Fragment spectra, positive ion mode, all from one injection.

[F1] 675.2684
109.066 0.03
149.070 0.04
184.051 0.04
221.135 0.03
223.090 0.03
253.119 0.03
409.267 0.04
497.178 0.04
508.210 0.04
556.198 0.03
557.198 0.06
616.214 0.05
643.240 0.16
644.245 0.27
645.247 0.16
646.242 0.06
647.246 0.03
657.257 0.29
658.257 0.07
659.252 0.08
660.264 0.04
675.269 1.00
Precursor loses H2O to 657.257, CH4O to 643.240. No confident formula. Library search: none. Retention time: 3.0 min.

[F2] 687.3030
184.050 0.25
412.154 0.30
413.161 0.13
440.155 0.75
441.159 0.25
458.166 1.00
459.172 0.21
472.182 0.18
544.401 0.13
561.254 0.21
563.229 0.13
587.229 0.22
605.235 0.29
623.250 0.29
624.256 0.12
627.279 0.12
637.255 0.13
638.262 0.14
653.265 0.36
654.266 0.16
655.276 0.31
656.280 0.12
Best ion formula, uncertain: C37H43N4O9+. This scan alone may not settle the call. Retention time: 3.5 min.
Peak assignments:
- 412.154 C26H22NO4+
- 440.155 C18H24N4O9+•
- 561.254 C27H37N4O9+ (loss of C10H6)
- 563.229 C32H35O9+ (loss of C5H8N4)
- 623.250 C35H35N4O7+ (loss of C2H8O2)
- 624.256 C35H36N4O7+•
- 655.276 C36H39N4O8+ (loss of CH4O)

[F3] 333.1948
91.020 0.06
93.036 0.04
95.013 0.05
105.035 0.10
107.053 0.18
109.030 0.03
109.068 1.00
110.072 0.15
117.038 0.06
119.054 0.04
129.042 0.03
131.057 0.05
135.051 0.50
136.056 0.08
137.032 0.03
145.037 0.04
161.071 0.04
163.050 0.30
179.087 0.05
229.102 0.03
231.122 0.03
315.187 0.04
Low-mass fragments fit 95.013 C5H3O2+. No confident formula. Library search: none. Retention time: 3.0 min.

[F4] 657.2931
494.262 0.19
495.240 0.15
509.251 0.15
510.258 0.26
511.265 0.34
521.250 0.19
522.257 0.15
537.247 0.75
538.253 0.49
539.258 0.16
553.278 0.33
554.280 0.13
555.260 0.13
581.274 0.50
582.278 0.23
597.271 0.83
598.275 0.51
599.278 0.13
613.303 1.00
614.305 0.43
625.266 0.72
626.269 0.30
Best ion formula, uncertain: C36H41N4O8+. This ion alone may not settle the call. Retention time: 4.0 min.
Peak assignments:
- 509.251 C28H35N3O6+•
- 521.250 C29H35N3O6+•
- 537.247 C31H37O8+ (loss of C5H4N4)
- 555.260 C32H35N4O5+ (loss of C4H6O3)
- 581.274 C34H37N4O5+ (loss of C2H4O3)
- 597.271 C34H37N4O6+ (loss of C2H4O2)
- 613.303 C35H41N4O6+ (loss of CO2)
- 625.266 C35H37N4O7+ (loss of CH4O)

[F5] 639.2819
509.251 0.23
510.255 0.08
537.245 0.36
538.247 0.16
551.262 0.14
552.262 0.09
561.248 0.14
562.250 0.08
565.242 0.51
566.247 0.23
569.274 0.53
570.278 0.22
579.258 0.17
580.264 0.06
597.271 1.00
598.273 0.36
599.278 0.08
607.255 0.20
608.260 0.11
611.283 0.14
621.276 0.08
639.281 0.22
Ion C36H39N4O7+, likely [M+H]+ of C36H38N4O7; structure open. This scan alone may not settle the call. Retention time: 3.7 min.
Structure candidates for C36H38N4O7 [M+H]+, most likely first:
- 14% C=CC1=C(C)C(C=C2N=C(C3=c4[nH]c(=Cc5[nH]c(C=O)c(C)c5CC)c(C)c4C(=O)C3C(=O)OC)C(CCC(=O)OC)C2C)=NC1=O
- 5% C=Cc1c2[nH]c(c1CO)C=C1NC(=C3c4[nH]c(c(C)c4C(=O)C3C(=O)OC)C=c3[nH]c(c(C=O)c3CC)=C2)C(CCC(=O)OC)C1C
- 3% C=Cc1c2[nH]c(c1C)C=C1NC(=C3c4[nH]c(c(CO)c4C(=O)C3C(=O)OC)C=c3[nH]c(c(C=O)c3CC)=C2)C(CCC(=O)OC)C1C
- 78% other
Peak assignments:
- 509.251 C28H35N3O6+•
- 537.245 C29H35N3O7+•
- 561.248 C34H33N4O4+ (loss of C2H6O3)
- 569.274 C33H37N4O5+ (loss of C3H2O2)
- 597.271 C34H37N4O6+ (loss of C2H2O)
- 607.255 C35H35N4O6+ (loss of CH4O)
- 639.281 C36H39N4O7+ precursor

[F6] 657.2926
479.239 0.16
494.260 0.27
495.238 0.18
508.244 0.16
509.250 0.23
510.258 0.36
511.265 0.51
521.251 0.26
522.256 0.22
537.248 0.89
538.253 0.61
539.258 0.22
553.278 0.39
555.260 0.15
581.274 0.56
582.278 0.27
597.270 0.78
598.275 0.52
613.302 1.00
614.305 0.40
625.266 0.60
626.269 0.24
Best ion formula, uncertain: C36H41N4O8+. This ion alone may not settle the call. Retention time: 4.1 min.

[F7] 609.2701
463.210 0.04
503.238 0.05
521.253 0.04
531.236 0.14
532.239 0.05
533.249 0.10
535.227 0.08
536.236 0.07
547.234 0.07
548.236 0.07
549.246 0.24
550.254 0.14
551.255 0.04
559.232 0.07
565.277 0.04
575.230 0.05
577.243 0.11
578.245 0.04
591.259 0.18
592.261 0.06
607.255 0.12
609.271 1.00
Ion C34H41O10+, likely [M+H]+ of C34H40O10; structure open. Retention time: 3.9 min.

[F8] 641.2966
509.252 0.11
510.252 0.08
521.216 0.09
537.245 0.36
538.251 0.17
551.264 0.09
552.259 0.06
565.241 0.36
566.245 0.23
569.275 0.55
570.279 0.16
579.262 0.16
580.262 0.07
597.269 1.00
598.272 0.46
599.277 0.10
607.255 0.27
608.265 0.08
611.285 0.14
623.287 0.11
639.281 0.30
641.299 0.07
Precursor loses CH2O to 611.285, C5H8O4 to 509.252. No confident formula. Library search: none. Retention time: 3.7 min.

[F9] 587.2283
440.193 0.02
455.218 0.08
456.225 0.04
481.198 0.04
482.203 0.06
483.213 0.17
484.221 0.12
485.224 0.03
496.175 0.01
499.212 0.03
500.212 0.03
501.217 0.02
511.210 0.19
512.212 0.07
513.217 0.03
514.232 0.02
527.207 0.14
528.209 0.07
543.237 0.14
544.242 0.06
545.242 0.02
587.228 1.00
Precursor loses CO2 to 543.237, C2H4O2 to 527.207. No confident formula. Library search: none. Retention time: 4.0 min.

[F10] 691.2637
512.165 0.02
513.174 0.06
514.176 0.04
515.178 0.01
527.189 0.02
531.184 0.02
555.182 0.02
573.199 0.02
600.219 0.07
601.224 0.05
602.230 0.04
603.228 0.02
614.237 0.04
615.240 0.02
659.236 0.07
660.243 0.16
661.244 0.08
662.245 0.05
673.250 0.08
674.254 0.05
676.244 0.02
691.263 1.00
Precursor loses H2O to 673.250, CH4O to 659.236. No confident formula. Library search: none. Retention time: 2.9 min.

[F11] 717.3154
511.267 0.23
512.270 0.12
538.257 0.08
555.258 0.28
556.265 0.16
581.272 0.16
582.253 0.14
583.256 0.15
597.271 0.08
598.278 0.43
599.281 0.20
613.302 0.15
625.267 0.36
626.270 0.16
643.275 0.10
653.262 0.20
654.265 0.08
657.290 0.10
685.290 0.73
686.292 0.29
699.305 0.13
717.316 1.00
Precursor loses H2O to 699.305, CH4O to 685.290. No confident formula. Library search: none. Retention time: 3.8 min.

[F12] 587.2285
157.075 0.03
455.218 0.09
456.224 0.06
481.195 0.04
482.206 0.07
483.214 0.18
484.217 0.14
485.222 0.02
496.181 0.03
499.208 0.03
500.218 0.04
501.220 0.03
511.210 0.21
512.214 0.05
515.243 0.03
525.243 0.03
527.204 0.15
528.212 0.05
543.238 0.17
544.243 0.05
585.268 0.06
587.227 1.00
Precursor loses CO2 to 543.238. Candidate ion formulas, none certain: C26H39N2O11S+, score 0.24. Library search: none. Retention time: 4.1 min.

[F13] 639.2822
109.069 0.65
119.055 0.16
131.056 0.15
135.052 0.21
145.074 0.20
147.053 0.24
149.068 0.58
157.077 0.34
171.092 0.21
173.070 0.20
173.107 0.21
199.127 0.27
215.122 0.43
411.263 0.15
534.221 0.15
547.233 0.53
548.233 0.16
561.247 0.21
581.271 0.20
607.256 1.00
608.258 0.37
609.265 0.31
Ion C36H39N4O7+, likely [M+H]+ of C36H38N4O7; structure open. Likely class: Tetrapyrroles and derivatives. This scan alone may not settle the call. Retention time: 3.8 min.
Structure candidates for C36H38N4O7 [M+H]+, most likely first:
- 14% C=CC1=C(C)C(C=C2N=C(C3=c4[nH]c(=Cc5[nH]c(C=O)c(C)c5CC)c(C)c4C(=O)C3C(=O)OC)C(CCC(=O)OC)C2C)=NC1=O
- 5% C=Cc1c2[nH]c(c1CO)C=C1NC(=C3c4[nH]c(c(C)c4C(=O)C3C(=O)OC)C=c3[nH]c(c(C=O)c3CC)=C2)C(CCC(=O)OC)C1C
- 3% C=Cc1c2[nH]c(c1C)C=C1NC(=C3c4[nH]c(c(CO)c4C(=O)C3C(=O)OC)C=c3[nH]c(c(C=O)c3CC)=C2)C(CCC(=O)OC)C1C
- 78% other
Peak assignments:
- 157.077 C10H9N2+
- 171.092 C11H11N2+
- 173.070 C10H9N2O+
- 173.107 C11H13N2+
- 547.233 C33H31N4O4+ (loss of C3H8O3)
- 561.247 C31H35N3O7+•
- 607.256 C35H35N4O6+ (loss of CH4O)

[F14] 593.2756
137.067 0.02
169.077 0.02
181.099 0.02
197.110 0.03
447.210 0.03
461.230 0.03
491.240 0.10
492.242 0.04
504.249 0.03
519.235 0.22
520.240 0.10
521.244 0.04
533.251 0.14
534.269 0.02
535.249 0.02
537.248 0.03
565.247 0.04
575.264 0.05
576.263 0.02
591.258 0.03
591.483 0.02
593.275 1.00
Precursor loses H2O to 575.264. No confident formula. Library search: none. Retention time: 3.8 min.

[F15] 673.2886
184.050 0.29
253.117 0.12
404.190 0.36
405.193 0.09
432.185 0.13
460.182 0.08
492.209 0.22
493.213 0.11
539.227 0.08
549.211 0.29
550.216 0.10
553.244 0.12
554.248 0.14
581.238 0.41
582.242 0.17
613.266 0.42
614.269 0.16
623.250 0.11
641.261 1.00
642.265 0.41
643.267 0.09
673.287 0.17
Ion C36H41N4O9+, likely [M+H]+ of C36H40N4O9; structure open. Retention time: 3.5 min.
Peak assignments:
- 404.190 C16H28N4O8+•
- 432.185 C17H28N4O9+•
- 492.209 C24H32N2O9+•
- 539.227 C30H35O9+ (loss of C6H6N4)
- 549.211 C31H33O9+ (loss of C5H8N4)
- 581.238 C33H33N4O6+ (loss of C3H8O3)
- 613.266 C34H37N4O7+ (loss of C2H4O2)
- 623.250 C35H35N4O7+ (loss of CH6O2)
- 641.261 C35H37N4O8+ (loss of CH4O)
- 673.287 C36H41N4O9+ precursor

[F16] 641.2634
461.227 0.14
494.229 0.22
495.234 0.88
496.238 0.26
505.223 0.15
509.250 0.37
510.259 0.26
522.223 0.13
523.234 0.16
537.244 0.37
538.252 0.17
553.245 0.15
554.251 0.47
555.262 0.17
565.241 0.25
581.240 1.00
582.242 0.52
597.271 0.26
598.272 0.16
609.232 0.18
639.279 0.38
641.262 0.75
Precursor loses C2H4O2 to 581.240, C3H2O3 to 555.262. No confident formula. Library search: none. Retention time: 3.9 min.

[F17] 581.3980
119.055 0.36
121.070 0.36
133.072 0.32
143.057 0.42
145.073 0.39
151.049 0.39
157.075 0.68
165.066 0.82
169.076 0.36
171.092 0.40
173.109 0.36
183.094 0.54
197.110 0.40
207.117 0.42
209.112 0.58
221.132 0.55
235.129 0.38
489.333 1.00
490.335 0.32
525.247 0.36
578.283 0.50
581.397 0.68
Low-mass fragments fit 171.092 C11H11N2+, 169.076 C11H9N2+. No confident formula. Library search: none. Retention time: 4.1 min.

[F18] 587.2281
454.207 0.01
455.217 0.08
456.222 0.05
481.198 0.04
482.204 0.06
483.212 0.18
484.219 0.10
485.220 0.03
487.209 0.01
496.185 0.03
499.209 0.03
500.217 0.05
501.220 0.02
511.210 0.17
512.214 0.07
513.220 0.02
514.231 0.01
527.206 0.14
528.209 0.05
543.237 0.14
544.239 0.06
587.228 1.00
Precursor loses CO2 to 543.237, C2H4O2 to 527.206. Candidate ion formulas, none certain: C26H39N2O11S+, score 0.51. Under C26H39N2O11S+: fragments: 543.237 C25H39N2O9S+, 527.206 C24H35N2O9S+, 511.210 C24H35N2O8S+, 499.209 C26H31N2O8+, 496.185 C20H34NO11S+, 487.209 C25H31N2O8+, 484.219 C23H34NO10+, 483.212 C26H31N2O7+, 482.204 C20H36NO10S+, 481.198 C26H29N2O7+, 456.222 C22H34NO9+, 455.217 C25H31N2O6+, 454.207 C22H32NO9+. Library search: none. Retention time: 4.0 min.

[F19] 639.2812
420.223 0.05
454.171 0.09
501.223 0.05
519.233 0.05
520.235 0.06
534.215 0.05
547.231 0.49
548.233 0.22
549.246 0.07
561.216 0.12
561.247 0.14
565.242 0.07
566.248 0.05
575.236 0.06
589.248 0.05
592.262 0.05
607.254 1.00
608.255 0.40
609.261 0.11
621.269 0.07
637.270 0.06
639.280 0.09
Ion C36H39N4O7+, likely [M+H]+ of C36H38N4O7; structure open. Likely class: Tetrapyrroles and derivatives. Retention time: 3.8 min.
Structure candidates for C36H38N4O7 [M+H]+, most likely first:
- 19% C=CC1=C(C)C(C=C2N=C(C3=c4[nH]c(=Cc5[nH]c(C=O)c(C)c5CC)c(C)c4C(=O)C3C(=O)OC)C(CCC(=O)OC)C2C)=NC1=O
- 7% C=Cc1c2[nH]c(c1CO)C=C1NC(=C3c4[nH]c(c(C)c4C(=O)C3C(=O)OC)C=c3[nH]c(c(C=O)c3CC)=C2)C(CCC(=O)OC)C1C
- 5% C=Cc1c2[nH]c(c1C)C=C1NC(=C3c4[nH]c(c(CO)c4C(=O)C3C(=O)OC)C=c3[nH]c(c(C=O)c3CC)=C2)C(CCC(=O)OC)C1C
- 69% other
Peak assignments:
- 547.231 C30H33N3O7+•
- 561.216 C35H31NO6+•
- 561.247 C31H35N3O7+•
- 607.254 C35H35N4O6+ (loss of CH4O)
- 621.269 C36H37N4O6+ (loss of H2O)
- 639.280 C36H39N4O7+ precursor

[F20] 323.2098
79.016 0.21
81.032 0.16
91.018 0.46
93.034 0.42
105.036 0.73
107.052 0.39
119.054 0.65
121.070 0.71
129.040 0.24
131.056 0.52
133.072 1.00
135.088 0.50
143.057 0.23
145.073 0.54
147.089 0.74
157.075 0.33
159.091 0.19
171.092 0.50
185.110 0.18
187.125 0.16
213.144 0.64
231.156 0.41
Low-mass fragments fit 171.092 C11H11N2+, 93.034 C6H5O+. No confident formula. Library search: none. Retention time: 3.1 min.

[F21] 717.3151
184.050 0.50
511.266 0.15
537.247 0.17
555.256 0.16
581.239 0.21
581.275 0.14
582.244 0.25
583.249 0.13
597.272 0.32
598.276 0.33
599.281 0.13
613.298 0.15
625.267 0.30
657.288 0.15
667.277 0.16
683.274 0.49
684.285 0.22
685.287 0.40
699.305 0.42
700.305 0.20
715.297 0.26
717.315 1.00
Precursor loses CH4O to 685.287. Candidate ion formulas, none certain: C39H49N4O5S2+, score 0.80. If right, neutral C39H48N4O5S2, [M+H]+. Under C39H49N4O5S2+: peaks explained: 699.305 C39H47N4O4S2+, 685.287 C38H45N4O4S2+, 683.274 C38H43N4O4S2+, 667.277 C38H43N4O3S2+, 625.267 C36H41N4O2S2+, 598.276 C32H44N3O4S2+, 582.244 C31H40N3O4S2+, 537.247 C35H37O3S+. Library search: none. Retention time: 3.9 min.

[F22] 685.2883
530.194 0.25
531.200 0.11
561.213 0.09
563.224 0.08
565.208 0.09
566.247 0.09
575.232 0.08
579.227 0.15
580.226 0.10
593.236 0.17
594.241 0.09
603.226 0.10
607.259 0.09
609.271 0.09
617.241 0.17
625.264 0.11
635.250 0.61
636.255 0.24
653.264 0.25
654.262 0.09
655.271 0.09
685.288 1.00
Ion C37H41N4O9+, likely [M+H]+ of C37H40N4O9; structure open. Retention time: 3.7 min.
Peak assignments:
- 561.213 C32H33O9+ (loss of C5H8N4)
- 563.224 C30H33N3O8+•
- 565.208 C32H29N4O6+ (loss of C5H12O3)
- 575.232 C36H33NO6+•
- 579.227 C35H33NO7+•
- 593.236 C31H35N3O9+•
- 609.271 C35H37N4O6+ (loss of C2H4O3)
- 617.241 C36H33N4O6+ (loss of CH8O3)
- 625.264 C35H37N4O7+ (loss of C2H4O2)
- 635.250 C36H35N4O7+ (loss of CH6O2)
- 685.288 C37H41N4O9+ precursor

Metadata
Source: Pseudo-nitzschia multistriata
Mass spectrometer: impact HD
Study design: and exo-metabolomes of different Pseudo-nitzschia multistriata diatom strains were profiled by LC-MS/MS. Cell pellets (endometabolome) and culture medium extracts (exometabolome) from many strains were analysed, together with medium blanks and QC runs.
Material: cells (endometabolome)
Data set: Pseudo-nitzschia multistriata
MassIVE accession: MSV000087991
